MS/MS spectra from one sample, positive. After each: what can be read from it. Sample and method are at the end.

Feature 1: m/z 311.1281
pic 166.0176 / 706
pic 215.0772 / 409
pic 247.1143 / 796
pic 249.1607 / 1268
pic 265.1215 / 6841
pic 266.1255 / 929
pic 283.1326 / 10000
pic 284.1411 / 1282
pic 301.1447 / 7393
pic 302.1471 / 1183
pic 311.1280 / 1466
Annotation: Ion formula probably C19H19O4+. Confidence 0.88. RT 117 s.
Annotated peaks: 265.1215 = C18H17O2+ loss of CH2O2 | 283.1326 = C18H19O3+ loss of CO | 311.1280 = C19H19O4+ (precursor)

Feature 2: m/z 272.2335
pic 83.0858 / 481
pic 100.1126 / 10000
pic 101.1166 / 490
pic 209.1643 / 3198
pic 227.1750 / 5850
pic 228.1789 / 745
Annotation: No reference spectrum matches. Candidate ion formulas, none certain: C14H30N3O2+, score 0.78. If right, neutral C14H29N3O2, [M+H]+. Under C14H30N3O2+: main product ions: 227.1750 C12H23N2O2+, 209.1643 C12H21N2O+, 100.1126 C6H14N+, 83.0858 C6H11+. Losses from the precursor: C2H7N to 227.1750. RT 119 s.

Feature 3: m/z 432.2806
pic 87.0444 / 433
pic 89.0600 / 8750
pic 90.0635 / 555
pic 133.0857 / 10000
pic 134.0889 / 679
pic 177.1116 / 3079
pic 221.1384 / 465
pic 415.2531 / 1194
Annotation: Likely Nonaethylene glycol, OCCOCCOCCOCCOCCOCCOCCOCCOCCO (C18H38O10, [M+NH4]+). Confidence 0.88. RT 188 s.
Annotated peaks: 87.0444 = C4H7O2+ | 89.0600 = C4H9O2+ (piece *CCOCCO) | 133.0857 = C6H13O3+ (piece *CCOCCOCCO) | 177.1116 = C8H17O4+ (piece *CCOCCOCCOCCO) | 221.1384 = C10H21O5+ (piece *CCOCCOCCOCCOCCO) | 415.2531 = C18H39O10+ loss of NH3
Candidates for C18H38O10 [M+NH4]+, with the chance of each: Nonaethylene glycol, OCCOCCOCCOCCOCCOCCOCCOCCOCCO (0.88) | other (0.12)

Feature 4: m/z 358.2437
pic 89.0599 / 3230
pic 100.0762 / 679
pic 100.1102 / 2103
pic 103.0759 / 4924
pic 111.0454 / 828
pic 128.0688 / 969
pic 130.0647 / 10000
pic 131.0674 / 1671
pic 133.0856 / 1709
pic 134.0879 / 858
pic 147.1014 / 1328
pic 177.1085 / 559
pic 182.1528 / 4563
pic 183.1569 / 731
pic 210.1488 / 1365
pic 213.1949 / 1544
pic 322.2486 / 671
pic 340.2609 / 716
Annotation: Composition C15H36NO8+; not identified further. This scan alone may not settle the call. Confidence 0.98. RT 191 s.
Annotated peaks: 89.0599 = C4H9O2+ | 103.0759 = C5H11O2+ | 133.0856 = C6H13O3+ | 147.1014 = C7H15O3+ | 210.1488 = C12H20NO2+ loss of C3H16O6

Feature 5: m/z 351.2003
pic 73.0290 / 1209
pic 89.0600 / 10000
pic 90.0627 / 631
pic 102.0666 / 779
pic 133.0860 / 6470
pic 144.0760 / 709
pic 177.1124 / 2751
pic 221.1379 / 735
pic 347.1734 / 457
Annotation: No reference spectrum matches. Candidate ion formulas, none certain: C16H31O8+, score 0.21. Low-mass fragments fit 133.0860 C6H13O3+, 89.0600 C4H9O2+. RT 220 s.

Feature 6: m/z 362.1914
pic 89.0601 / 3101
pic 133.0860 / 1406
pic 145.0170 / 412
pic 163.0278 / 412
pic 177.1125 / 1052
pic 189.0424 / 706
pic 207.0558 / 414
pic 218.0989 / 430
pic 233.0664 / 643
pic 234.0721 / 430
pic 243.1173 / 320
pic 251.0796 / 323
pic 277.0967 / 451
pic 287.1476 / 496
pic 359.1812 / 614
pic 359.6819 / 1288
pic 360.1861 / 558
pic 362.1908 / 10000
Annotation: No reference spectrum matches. Formula: undetermined. Low-mass fragments fit 133.0860 C6H13O3+, 89.0601 C4H9O2+. RT 221 s.

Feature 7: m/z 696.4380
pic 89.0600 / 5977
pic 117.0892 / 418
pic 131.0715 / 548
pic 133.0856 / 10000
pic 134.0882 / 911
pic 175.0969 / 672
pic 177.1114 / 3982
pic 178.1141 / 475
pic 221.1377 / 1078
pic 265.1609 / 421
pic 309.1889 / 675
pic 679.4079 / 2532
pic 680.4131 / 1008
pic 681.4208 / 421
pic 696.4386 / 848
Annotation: Likely HO-PEG15-OH, OCCOCCOCCOCCOCCOCCOCCOCCOCCOCCOCCOCCOCCOCCOCCO (C30H62O16, [M+NH4]+). Class: Organooxygen compounds. Confidence 0.76. RT 221 s.
Annotated peaks: 89.0600 = C4H9O2+ (piece *CCOCCO) | 133.0856 = C6H13O3+ (piece *CCOCCOCCO) | 175.0969 = C8H15O4+ | 177.1114 = C8H17O4+ (piece *CCOCCOCCOCCO) | 221.1377 = C10H21O5+ (piece *CCOCCOCCOCCOCCO) | 696.4386 = C30H66NO16+ (precursor)
Candidates for C30H62O16 [M+NH4]+, with the chance of each: HO-PEG15-OH, OCCOCCOCCOCCOCCOCCOCCOCCOCCOCCOCCOCCOCCOCCOCCO (0.76) | other (0.24)

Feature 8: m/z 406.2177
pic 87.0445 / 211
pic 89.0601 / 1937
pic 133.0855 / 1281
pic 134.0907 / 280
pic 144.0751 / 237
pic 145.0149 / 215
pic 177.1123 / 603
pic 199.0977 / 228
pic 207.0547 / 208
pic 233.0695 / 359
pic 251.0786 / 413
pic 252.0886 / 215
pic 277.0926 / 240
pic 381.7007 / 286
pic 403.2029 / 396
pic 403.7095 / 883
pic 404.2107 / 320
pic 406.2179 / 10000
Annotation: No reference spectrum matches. Formula: undetermined. Low-mass fragments fit 133.0855 C6H13O3+, 89.0601 C4H9O2+, 87.0445 C4H7O2+. RT 228 s.

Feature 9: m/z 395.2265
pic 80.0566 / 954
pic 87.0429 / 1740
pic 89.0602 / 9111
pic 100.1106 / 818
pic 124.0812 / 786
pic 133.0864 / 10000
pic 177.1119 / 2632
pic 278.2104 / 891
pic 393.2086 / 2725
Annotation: Likely magnesium adduct ion: MgC18H33N3O5+. Confidence 0.52. RT 229 s.

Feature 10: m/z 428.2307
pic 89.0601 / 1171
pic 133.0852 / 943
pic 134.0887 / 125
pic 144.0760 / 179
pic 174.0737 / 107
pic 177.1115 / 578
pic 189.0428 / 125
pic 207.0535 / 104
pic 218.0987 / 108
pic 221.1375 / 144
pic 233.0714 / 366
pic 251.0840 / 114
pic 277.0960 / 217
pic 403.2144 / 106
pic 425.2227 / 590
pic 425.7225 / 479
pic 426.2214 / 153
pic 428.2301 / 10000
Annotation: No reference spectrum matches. Formula: undetermined. Low-mass fragments fit 89.0601 C4H9O2+. RT 232 s.

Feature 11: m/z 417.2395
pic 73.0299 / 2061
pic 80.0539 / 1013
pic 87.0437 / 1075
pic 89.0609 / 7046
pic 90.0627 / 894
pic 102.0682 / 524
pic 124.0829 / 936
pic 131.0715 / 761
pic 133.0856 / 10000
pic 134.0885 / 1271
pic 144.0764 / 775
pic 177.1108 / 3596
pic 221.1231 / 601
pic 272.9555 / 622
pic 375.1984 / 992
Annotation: Likely magnesium adduct ion: MgC13H37N4O9+. Confidence 0.59. RT 232 s.

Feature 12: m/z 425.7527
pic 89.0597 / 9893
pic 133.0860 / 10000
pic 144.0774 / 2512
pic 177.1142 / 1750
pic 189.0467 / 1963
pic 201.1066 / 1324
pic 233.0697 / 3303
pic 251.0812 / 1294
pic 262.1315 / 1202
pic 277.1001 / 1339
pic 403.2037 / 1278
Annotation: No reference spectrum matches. Formula: undetermined. Low-mass fragments fit 133.0860 C6H13O3+, 89.0597 C4H9O2+. RT 232 s.

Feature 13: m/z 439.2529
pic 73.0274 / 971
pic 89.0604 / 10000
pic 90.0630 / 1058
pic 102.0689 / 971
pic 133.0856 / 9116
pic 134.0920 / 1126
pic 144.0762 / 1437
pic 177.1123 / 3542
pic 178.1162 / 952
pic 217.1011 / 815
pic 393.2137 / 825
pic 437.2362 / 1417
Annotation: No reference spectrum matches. Formula: undetermined. Low-mass fragments fit 144.0762 C5H10N3O2+, 133.0856 C6H13O3+. RT 235 s.

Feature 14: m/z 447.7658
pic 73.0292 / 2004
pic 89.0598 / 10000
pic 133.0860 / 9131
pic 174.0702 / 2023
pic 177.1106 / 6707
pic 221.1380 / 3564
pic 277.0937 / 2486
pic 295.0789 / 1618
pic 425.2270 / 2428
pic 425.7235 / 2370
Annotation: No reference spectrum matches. Formula: undetermined. Low-mass fragments fit 133.0860 C6H13O3+, 89.0598 C4H9O2+. RT 235 s.

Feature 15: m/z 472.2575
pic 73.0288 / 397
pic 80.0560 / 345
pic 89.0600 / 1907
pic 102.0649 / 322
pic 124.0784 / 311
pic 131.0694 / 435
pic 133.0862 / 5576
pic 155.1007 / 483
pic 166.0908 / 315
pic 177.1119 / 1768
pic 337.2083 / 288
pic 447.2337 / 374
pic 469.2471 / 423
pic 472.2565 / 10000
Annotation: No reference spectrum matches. Formula: undetermined. Low-mass fragments fit 133.0862 C6H13O3+, 89.0600 C4H9O2+, 73.0288 C3H5O2+. RT 238 s.

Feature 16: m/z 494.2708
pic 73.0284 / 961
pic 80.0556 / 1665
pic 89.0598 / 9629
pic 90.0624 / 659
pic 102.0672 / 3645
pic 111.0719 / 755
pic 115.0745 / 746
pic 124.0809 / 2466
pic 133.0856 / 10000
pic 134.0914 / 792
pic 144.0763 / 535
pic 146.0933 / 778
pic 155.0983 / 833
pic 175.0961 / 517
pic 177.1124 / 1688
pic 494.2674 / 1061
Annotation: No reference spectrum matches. Candidate ion formulas, none certain: C21H40N3O10+, score 0.19. Low-mass fragments fit 144.0763 C5H10N3O2+, 133.0856 C6H13O3+, 89.0598 C4H9O2+, 73.0284 C3H5O2+. RT 242 s.

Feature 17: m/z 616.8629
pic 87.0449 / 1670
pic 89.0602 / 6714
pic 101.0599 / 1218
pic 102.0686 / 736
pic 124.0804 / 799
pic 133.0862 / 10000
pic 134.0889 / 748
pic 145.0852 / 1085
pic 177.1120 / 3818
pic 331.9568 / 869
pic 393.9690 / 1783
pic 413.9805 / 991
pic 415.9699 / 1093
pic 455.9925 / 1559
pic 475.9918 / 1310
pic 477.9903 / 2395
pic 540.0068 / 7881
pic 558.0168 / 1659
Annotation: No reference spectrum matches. Formula: undetermined. Low-mass fragments fit 133.0862 C6H13O3+, 101.0599 C5H9O2+, 89.0602 C4H9O2+. RT 247 s.

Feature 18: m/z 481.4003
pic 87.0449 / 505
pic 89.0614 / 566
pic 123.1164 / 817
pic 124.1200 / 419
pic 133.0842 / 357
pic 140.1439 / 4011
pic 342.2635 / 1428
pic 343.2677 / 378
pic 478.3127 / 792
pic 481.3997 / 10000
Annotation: Ion C28H53N2O4+, likely [M+H]+ of C28H52N2O4; structure open. Class: Fatty Acyls. Confidence 0.98. RT 248 s.
Annotated peaks: 87.0449 = C4H7O2+ | 123.1164 = C9H15+ | 140.1439 = C9H18N+ | 342.2635 = C19H36NO4+ loss of C9H17N | 481.3997 = C28H53N2O4+ (precursor)
Candidates for C28H52N2O4 [M+H]+, with the chance of each: Bis(2,2,6,6-tetramethyl-4-piperidyl)sebacate, CC1(C)CC(OC(=O)CCCCCCCCC(=O)OC2CC(C)(C)NC(C)(C)C2)CC(C)(C)N1 (0.22) | CC1(C)CC(OC(=O)C(CCCCCCCC(=O)O)C2CC(C)(C)NC(C)(C)C2)CC(C)(C)N1 (0.05) | CCCCCCCC(C(=O)OC1CC(C)(C)NC(C)(C)C1)C(=O)OC1CC(C)(C)NC(C)(C)C1 (0.05) | CC1(C)CC(OC(=O)C(C)(C)CCC(C)(C)C(=O)OC2CC(C)(C)NC(C)(C)C2)CC(C)(C)N1 (0.04) | other (0.64)

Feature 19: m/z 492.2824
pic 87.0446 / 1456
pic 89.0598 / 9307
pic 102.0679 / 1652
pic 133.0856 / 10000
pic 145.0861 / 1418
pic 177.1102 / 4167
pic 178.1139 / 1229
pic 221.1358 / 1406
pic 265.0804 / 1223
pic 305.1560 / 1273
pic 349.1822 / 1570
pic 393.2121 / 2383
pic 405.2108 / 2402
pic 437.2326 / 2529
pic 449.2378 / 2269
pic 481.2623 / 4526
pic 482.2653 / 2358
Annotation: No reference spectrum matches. Formula: undetermined. Low-mass fragments fit 145.0861 C7H13O3+, 133.0856 C6H13O3+, 89.0598 C4H9O2+, 87.0446 C4H7O2+. RT 256 s.

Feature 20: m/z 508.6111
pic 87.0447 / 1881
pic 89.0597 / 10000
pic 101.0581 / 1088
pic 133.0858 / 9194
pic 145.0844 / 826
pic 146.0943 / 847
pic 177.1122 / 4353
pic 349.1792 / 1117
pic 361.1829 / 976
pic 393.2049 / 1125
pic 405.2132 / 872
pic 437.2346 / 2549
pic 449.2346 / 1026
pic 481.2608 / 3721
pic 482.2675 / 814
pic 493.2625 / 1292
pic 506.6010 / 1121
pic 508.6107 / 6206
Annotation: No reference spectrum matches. Formula: undetermined. Low-mass fragments fit 133.0858 C6H13O3+, 89.0597 C4H9O2+. RT 257 s.

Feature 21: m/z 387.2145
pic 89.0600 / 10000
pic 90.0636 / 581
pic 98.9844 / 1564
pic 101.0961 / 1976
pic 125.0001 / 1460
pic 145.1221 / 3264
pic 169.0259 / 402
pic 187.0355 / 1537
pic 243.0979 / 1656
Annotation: Likely bis[2-(2-butoxyethoxy)ethyl] hydrogen phosphate, CCCCOCCOCCOP(=O)(O)OCCOCCOCCCC (C16H35O8P, [M+H]+). Class: Organic phosphoric acids and derivatives. Confidence 0.70. RT 269 s.
Annotated peaks: 89.0600 = C4H9O2+ | 98.9844 = H4O4P+ | 101.0961 = C6H13O+ (piece *CCOCCCC) | 125.0001 = C2H6O4P+ | 145.1221 = C8H17O2+ (piece *CCOCCOCCCC) | 169.0259 = C4H10O5P+
Candidates for C16H35O8P [M+H]+, with the chance of each: bis[2-(2-butoxyethoxy)ethyl] hydrogen phosphate, CCCCOCCOCCOP(=O)(O)OCCOCCOCCCC (0.70) | other (0.30)

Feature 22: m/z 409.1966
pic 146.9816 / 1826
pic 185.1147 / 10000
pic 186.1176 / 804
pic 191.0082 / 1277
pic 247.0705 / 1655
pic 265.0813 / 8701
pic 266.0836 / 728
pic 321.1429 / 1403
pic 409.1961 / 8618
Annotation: Tentatively bis[2-(2-butoxyethoxy)ethyl] hydrogen phosphate, CCCCOCCOCCOP(=O)(O)OCCOCCOCCCC (C16H35O8P, [M+Na]+). Class: Organic phosphoric acids and derivatives. Confidence 0.69. RT 269 s.
Annotated peaks: 146.9816 = C2H5NaO4P+ | 185.1147 = C8H18NaO3+ | 191.0082 = C4H9NaO5P+ | 247.0705 = C8H17NaO5P+ loss of C8H18O3 | 265.0813 = C8H19NaO6P+ loss of C8H16O2 | 321.1429 = C12H27NaO6P+ loss of C4H8O2 | 409.1961 = C16H35NaO8P+ (precursor)
Candidates for C16H35O8P [M+Na]+, with the chance of each: bis[2-(2-butoxyethoxy)ethyl] hydrogen phosphate, CCCCOCCOCCOP(=O)(O)OCCOCCOCCCC (0.69) | other (0.31)

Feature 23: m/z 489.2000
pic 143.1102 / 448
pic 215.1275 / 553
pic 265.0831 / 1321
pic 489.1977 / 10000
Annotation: Ion formula probably C26H30N2NaO6+. This scan alone may not settle the call. Confidence 0.79. RT 292 s.
Annotated peaks: 215.1275 = C11H19O4+ | 265.0831 = C15H14NaO3+ | 489.1977 = C26H30N2NaO6+ (precursor)

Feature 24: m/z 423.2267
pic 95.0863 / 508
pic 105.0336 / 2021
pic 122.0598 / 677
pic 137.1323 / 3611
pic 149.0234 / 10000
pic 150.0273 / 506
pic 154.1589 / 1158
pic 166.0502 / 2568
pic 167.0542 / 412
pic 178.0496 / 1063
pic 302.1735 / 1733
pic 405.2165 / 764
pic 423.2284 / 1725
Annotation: Ion C25H31N2O4+, likely [M+H]+ of C25H30N2O4; structure open. Class: Benzene and substituted derivatives. Confidence 0.90. RT 310 s.
Annotated peaks: 95.0863 = C7H11+ | 105.0336 = C7H5O+ | 122.0598 = C7H8NO+ | 137.1323 = C10H17+ | 149.0234 = C8H5O3+ | 154.1589 = C10H20N+ | 166.0502 = C8H8NO3+ | 178.0496 = C9H8NO3+ | 405.2165 = C25H29N2O3+ loss of H2O | 423.2284 = C25H31N2O4+ (precursor)

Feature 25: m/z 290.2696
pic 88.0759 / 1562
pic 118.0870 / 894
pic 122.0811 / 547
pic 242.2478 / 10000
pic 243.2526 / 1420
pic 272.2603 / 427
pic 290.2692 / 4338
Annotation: Ion C16H36NO3+, likely [M+H]+ of C16H35NO3; structure open. Class: Organonitrogen compounds. Confidence 0.81. RT 320 s.
Annotated peaks: 88.0759 = C4H10NO+ | 118.0870 = C5H12NO2+ loss of C11H24O | 122.0811 = C4H12NO3+ loss of C12H24 | 242.2478 = C15H32NO+ loss of CH4O2 | 290.2692 = C16H36NO3+ (precursor)
Candidates for C16H35NO3 [M+H]+, with the chance of each: N,N-bis(2-hydroxyethyl)dodecan-1-amine oxide, CCCCCCCCCCCC[N+]([O-])(CCO)CCO (0.46) | other (0.54)

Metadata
Source given for the study: Marine Sediment
MS platform: impact
This injection: extract: 50% methanol; material: marine reef sediment; method: C18 RP-UHPLC, positive mode, Bruker maXis Impact
Title: SEED Sediment Samples Dec 2018
